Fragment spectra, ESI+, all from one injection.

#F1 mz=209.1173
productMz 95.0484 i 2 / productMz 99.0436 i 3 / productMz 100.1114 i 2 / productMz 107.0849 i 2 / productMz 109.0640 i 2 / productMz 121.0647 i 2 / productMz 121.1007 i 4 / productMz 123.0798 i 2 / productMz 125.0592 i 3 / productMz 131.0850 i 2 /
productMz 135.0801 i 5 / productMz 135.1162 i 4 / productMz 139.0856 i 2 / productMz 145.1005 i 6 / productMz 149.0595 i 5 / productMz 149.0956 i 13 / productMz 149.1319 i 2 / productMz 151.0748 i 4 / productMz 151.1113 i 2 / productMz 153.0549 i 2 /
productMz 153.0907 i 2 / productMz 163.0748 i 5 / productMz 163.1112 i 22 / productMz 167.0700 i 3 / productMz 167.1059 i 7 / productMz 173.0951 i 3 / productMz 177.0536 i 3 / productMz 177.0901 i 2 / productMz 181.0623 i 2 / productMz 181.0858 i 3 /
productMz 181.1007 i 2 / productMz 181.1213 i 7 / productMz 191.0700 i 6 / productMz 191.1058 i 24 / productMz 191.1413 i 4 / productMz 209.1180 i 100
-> Mass differences fit H2O to 191.1058, CO to 181.1213, CH2O2 to 163.1112, C2H4O2 to 149.0956. By mass alone: 167.1059 C10H15O2+, 163.1112 C11H15O+, 153.0907 C9H13O2+, 151.1113 C10H15O+, 151.0748 C9H11O2+, 149.1319 C11H17+, 149.0956 C10H13O+, 145.1005 C11H13+, 135.1162 C10H15+, 135.0801 C9H11O+, 131.0850 C10H11+, 125.0592 C7H9O2+, 123.0798 C8H11O+, 121.1007 C9H13+, 121.0647 C8H9O+, 109.0640 C7H9O+, 107.0849 C8H11+, 100.1114 C6H14N+, 99.0436 C5H7O2+, 95.0484 C6H7O+. Retention time: 282 s.

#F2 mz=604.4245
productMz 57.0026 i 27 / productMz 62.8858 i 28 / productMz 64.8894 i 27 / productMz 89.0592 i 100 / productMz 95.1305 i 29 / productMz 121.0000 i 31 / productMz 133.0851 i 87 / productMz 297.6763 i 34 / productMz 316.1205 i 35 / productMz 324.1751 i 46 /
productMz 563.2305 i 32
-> Ion formula C28H62NO12+; adduct and structure open. A better scan would help confirm this. Retention time: 452 s.

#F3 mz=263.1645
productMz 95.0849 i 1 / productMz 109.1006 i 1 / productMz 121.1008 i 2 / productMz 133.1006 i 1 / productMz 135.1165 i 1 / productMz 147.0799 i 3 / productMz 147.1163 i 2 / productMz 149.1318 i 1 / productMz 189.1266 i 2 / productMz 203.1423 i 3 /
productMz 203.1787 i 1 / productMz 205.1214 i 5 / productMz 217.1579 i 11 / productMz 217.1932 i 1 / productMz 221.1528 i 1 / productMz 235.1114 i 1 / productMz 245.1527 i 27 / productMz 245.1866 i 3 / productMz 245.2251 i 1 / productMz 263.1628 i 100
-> Mass differences fit H2O to 245.1527, CH2O2 to 217.1579, C2H4O2 to 203.1423. By mass alone: 147.1163 C11H15+, 135.1165 C10H15+, 133.1006 C10H13+, 121.1008 C9H13+, 109.1006 C8H13+, 95.0849 C7H11+. Retention time: 543 s.

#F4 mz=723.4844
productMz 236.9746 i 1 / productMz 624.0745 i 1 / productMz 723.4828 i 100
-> Tentative composition C35H72NaO13+. This ion alone may not settle the call. Retention time: 519 s.

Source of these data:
Source given for the study: environmental samples
Mass spectrometer: LTQ Orbitrap Elite
Material: sea spray aerosol on filter
Dataset: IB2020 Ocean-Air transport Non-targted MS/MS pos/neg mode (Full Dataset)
